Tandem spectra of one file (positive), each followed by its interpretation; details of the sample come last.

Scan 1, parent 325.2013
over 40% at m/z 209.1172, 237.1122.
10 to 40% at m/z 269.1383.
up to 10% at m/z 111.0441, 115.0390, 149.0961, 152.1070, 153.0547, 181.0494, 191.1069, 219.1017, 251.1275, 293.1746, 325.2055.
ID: Mass differences fit C4H8 to 269.1383. C18H29O5+; most likely C18H28O5 as [M+H]+. No structure assigned. Estimated probability 0.84. It comes off at 6.5 min.

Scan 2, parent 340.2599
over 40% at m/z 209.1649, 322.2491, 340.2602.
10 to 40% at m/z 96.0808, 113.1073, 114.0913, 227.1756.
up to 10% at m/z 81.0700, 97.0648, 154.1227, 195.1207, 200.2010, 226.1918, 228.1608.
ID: Mass differences fit H2O to 322.2491. [M+H]+ of C18H33N3O3; a weak lead is O=C1CCCCCNC(=O)CCCCCNC(=O)CCCCCN1 or something close to it. Likely class: Lactams. Estimated probability 0.52. It comes off at 6.6 min.
Ranked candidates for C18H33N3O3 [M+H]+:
  O=C1CCCCCNC(=O)CCCCCNC(=O)CCCCCN1 0.44
  something else 0.56

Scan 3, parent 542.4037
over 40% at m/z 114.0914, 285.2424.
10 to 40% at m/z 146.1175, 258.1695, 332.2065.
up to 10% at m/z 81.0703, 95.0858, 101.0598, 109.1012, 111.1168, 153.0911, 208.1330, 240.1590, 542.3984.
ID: By mass alone: 146.1175 C7H16NO2+, 114.0914 C6H12NO+, 111.1168 C8H15+, 109.1012 C8H13+, 95.0858 C7H11+, 81.0703 C6H9+. Candidate ion formulas, none certain: C30H56NO7+ (100% of fragment height). It comes off at 6.6 min.

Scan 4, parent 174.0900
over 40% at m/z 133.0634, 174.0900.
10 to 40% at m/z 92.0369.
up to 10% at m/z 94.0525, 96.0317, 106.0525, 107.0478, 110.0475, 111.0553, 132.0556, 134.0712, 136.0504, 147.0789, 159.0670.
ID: Mass differences fit HCN to 147.0789. By mass alone: 134.0712 C7H8N3+, 132.0556 C7H6N3+. It comes off at 6.6 min.

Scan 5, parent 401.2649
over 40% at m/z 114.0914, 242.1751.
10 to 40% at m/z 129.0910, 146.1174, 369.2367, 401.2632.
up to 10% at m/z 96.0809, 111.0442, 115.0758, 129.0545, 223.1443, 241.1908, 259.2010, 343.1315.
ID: [M+H]+ of C20H36N2O6; a weak lead is COC(=O)CCCCCNC(=O)CCCCC(=O)NCCCCCC(=O)OC or something close to it. Likely class: Fatty Acyls. Estimated probability 0.52. It comes off at 6.6 min.

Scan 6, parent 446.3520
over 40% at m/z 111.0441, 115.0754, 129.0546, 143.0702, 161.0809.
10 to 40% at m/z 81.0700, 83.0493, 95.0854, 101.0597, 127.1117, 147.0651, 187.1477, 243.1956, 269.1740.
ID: By mass alone: 143.0702 C7H11O3+, 129.0546 C6H9O3+, 127.1117 C8H15O+, 115.0754 C6H11O2+, 111.0441 C6H7O2+, 101.0597 C5H9O2+, 95.0854 C7H11+, 81.0700 C6H9+. It comes off at 6.6 min.

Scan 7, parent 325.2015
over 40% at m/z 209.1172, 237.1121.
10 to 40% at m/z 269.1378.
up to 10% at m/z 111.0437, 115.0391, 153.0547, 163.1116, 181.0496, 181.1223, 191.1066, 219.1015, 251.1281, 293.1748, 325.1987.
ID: Mass differences fit C4H8 to 269.1378. C18H29O5+; most likely C18H28O5 as [M+H]+. No structure assigned. Estimated probability 0.84. It comes off at 6.6 min.

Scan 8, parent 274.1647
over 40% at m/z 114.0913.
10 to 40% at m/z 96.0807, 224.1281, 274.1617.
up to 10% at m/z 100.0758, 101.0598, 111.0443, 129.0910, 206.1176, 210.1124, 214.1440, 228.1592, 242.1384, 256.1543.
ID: [M+H]+ of C13H23NO5; a weak lead is 6-[(6-methoxy-6-oxohexyl)amino]-6-oxohexanoic acid, COC(=O)CCCCCNC(=O)CCCCC(=O)O or something close to it. Likely class: Fatty Acyls. Estimated probability 0.51. It comes off at 6.6 min.
Ranked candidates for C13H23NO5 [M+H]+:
  6-[(6-methoxy-6-oxohexyl)amino]-6-oxohexanoic acid, COC(=O)CCCCCNC(=O)CCCCC(=O)O 0.18
  O=C(O)CCCCCNC(=O)CCCCCC(=O)O (in silico) 0.04
  something else 0.78

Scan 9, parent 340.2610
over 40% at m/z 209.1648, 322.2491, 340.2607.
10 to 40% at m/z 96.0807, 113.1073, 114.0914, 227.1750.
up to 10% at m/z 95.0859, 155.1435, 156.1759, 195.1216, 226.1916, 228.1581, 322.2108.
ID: [M+H]+ of C18H33N3O3; a weak lead is O=C1CCCCCNC(=O)CCCCCNC(=O)CCCCCN1 or something close to it. Likely class: Lactams. Estimated probability 0.52. It comes off at 6.7 min.
Ranked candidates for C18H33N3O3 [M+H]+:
  O=C1CCCCCNC(=O)CCCCCNC(=O)CCCCCN1 0.44
  something else 0.56

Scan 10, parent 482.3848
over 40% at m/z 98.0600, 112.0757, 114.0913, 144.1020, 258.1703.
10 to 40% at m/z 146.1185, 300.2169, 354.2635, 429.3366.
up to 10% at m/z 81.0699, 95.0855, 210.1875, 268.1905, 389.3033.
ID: By mass alone: 144.1020 C7H14NO2+, 114.0913 C6H12NO+, 112.0757 C6H10NO+, 98.0600 C5H8NO+, 95.0855 C7H11+, 81.0699 C6H9+. Candidate ion formulas, none certain: C28H52NO5+ (85% of fragment height). It comes off at 6.7 min.

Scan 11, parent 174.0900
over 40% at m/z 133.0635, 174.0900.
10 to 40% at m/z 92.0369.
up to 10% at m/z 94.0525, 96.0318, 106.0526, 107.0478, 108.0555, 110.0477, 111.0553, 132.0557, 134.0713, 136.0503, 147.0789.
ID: Mass differences fit HCN to 147.0789. It comes off at 6.7 min.

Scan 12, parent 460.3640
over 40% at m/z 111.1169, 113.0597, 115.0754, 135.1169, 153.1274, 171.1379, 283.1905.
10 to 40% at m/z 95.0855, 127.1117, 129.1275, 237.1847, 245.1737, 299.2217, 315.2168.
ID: Tentative composition C25H50NO6+. Estimated probability 0.52. It comes off at 6.7 min.

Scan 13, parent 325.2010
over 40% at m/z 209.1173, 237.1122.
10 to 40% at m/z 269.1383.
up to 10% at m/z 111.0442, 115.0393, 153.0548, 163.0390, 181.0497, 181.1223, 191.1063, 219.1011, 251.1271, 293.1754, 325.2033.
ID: Mass differences fit C4H8 to 269.1383. C18H29O5+; most likely C18H28O5 as [M+H]+. No structure assigned. Estimated probability 0.84. It comes off at 6.7 min.

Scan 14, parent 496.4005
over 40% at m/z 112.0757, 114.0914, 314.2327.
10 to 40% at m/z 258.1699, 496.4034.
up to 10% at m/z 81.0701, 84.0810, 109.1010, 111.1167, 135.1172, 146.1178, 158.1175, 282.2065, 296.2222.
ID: C29H54NO5+; most likely C29H53NO5 as [M+H]+. No structure assigned. Estimated probability 0.85. It comes off at 6.8 min.

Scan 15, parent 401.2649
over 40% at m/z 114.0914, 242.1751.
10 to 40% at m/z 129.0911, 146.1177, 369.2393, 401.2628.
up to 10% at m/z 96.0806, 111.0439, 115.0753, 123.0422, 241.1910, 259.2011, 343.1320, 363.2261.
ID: Mass differences fit CH4O to 369.2393. [M+H]+ of C20H36N2O6; a weak lead is COC(=O)CCCCCNC(=O)CCCCC(=O)NCCCCCC(=O)OC or something close to it. Likely class: Fatty Acyls. Estimated probability 0.52. It comes off at 6.8 min.

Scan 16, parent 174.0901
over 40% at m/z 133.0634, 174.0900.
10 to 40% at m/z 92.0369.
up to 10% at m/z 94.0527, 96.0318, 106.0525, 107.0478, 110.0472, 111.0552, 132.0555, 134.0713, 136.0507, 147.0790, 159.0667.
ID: Mass differences fit HCN to 147.0790. By mass alone: 132.0555 C7H6N3+. It comes off at 6.8 min.

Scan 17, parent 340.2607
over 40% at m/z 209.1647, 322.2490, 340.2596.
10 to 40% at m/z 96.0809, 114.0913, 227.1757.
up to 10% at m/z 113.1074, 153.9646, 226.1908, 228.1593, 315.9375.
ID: Mass differences fit H2O to 322.2490. [M+H]+ of C18H33N3O3; a weak lead is O=C1CCCCCNC(=O)CCCCCNC(=O)CCCCCN1 or something close to it. Likely class: Lactams. Estimated probability 0.52. It comes off at 6.8 min.
Ranked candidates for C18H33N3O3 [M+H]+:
  O=C1CCCCCNC(=O)CCCCCNC(=O)CCCCCN1 0.44
  something else 0.56

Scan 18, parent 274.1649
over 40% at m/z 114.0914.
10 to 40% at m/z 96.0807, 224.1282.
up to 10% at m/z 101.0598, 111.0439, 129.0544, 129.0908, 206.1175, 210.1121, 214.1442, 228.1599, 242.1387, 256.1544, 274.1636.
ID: [M+H]+ of C13H23NO5; a weak lead is 6-[(6-methoxy-6-oxohexyl)amino]-6-oxohexanoic acid, COC(=O)CCCCCNC(=O)CCCCC(=O)O or something close to it. Likely class: Fatty Acyls. Estimated probability 0.51. It comes off at 6.9 min.
Ranked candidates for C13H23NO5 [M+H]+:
  6-[(6-methoxy-6-oxohexyl)amino]-6-oxohexanoic acid, COC(=O)CCCCCNC(=O)CCCCC(=O)O 0.18
  O=C(O)CCCCCNC(=O)CCCCCC(=O)O (in silico) 0.04
  something else 0.78

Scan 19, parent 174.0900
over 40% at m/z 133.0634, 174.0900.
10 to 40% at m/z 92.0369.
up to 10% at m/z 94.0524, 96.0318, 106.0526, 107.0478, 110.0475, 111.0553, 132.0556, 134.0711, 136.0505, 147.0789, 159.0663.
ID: Mass differences fit HCN to 147.0789. By mass alone: 132.0556 C7H6N3+. It comes off at 6.9 min.

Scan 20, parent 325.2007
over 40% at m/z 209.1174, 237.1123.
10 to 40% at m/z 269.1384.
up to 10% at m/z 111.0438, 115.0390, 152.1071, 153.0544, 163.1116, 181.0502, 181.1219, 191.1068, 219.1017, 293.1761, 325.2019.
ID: Mass differences fit C4H8 to 269.1384. C18H29O5+; most likely C18H28O5 as [M+H]+. No structure assigned. Estimated probability 0.84. It comes off at 6.9 min.

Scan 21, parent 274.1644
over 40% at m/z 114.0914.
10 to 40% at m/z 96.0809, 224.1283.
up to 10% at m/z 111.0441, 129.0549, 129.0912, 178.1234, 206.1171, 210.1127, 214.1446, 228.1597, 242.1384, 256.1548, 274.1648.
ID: [M+H]+ of C13H23NO5; a weak lead is 6-[(6-methoxy-6-oxohexyl)amino]-6-oxohexanoic acid, COC(=O)CCCCCNC(=O)CCCCC(=O)O or something close to it. Estimated probability 0.51. It comes off at 6.9 min.
Ranked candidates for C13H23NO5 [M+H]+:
  6-[(6-methoxy-6-oxohexyl)amino]-6-oxohexanoic acid, COC(=O)CCCCCNC(=O)CCCCC(=O)O 0.18
  O=C(O)CCCCCNC(=O)CCCCCC(=O)O (in silico) 0.04
  something else 0.78

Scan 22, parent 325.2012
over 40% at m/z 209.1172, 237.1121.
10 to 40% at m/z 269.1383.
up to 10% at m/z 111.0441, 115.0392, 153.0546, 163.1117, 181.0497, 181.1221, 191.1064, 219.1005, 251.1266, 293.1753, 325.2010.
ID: Mass differences fit C4H8 to 269.1383. C18H29O5+; most likely C18H28O5 as [M+H]+. No structure assigned. Estimated probability 0.84. It comes off at 7.0 min.

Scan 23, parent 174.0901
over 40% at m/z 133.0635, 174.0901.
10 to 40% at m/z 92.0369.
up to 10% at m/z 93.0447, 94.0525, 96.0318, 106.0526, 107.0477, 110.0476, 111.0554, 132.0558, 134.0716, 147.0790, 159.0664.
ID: Mass differences fit HCN to 147.0790. It comes off at 7.1 min.

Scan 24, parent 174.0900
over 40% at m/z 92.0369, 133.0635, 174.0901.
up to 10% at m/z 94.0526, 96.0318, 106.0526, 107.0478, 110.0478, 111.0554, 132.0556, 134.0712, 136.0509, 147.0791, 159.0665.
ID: Mass differences fit HCN to 147.0791. By mass alone: 132.0556 C7H6N3+. It comes off at 7.2 min.

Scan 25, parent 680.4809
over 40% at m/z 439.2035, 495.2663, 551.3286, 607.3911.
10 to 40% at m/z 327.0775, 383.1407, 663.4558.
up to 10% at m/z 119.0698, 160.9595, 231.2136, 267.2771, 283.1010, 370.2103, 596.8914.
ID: Mass differences fit NH3 to 663.4558. [M+NH4]+ of C42H63O4P, probably Tris(2,4-di-tert-butylphenyl)phosphate, CC(C)(C)c1ccc(OP(=O)(Oc2ccc(C(C)(C)C)cc2C(C)(C)C)Oc2ccc(C(C)(C)C)cc2C(C)(C)C)c(C(C)(C)C)c1. Likely class: Organic phosphoric acids and derivatives. Estimated probability 0.84. It comes off at 7.2 min.
Ranked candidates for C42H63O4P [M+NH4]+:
  Tris(2,4-di-tert-butylphenyl)phosphate, CC(C)(C)c1ccc(OP(=O)(Oc2ccc(C(C)(C)C)cc2C(C)(C)C)Oc2ccc(C(C)(C)C)cc2C(C)(C)C)c(C(C)(C)C)c1 0.84
  something else 0.16

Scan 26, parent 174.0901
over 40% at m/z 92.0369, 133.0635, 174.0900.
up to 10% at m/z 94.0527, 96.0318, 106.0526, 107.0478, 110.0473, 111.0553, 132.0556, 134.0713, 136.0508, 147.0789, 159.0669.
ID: By mass alone: 132.0556 C7H6N3+. It comes off at 7.3 min.

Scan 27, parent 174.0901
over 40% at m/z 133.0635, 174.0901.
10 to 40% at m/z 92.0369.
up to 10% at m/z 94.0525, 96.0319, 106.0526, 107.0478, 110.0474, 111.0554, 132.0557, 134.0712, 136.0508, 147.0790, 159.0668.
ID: Mass differences fit HCN to 147.0790. By mass alone: 132.0557 C7H6N3+. It comes off at 7.4 min.

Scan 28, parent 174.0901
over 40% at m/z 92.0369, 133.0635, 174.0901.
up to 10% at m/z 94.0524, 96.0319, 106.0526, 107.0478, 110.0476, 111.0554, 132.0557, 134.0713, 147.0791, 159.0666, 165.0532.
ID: Mass differences fit HCN to 147.0791. By mass alone: 132.0557 C7H6N3+. It comes off at 7.4 min.

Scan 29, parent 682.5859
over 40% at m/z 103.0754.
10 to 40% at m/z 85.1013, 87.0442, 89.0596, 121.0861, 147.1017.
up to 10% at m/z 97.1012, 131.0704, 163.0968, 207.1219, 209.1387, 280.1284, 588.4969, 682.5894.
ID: C37H80NO9+; most likely C37H76O9 as [M+NH4]+. No structure assigned. Estimated probability 0.71. It comes off at 7.5 min.

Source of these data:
Source given for the study: environmental samples
Instrument: Q Exactive
Study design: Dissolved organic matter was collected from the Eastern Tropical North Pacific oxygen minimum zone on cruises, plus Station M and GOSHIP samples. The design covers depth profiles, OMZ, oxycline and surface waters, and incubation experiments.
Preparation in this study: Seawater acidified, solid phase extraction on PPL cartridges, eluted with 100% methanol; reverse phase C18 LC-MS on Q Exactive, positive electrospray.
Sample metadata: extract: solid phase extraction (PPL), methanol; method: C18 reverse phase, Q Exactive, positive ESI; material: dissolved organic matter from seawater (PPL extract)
Study: Lab ETNP 2017 and 2018
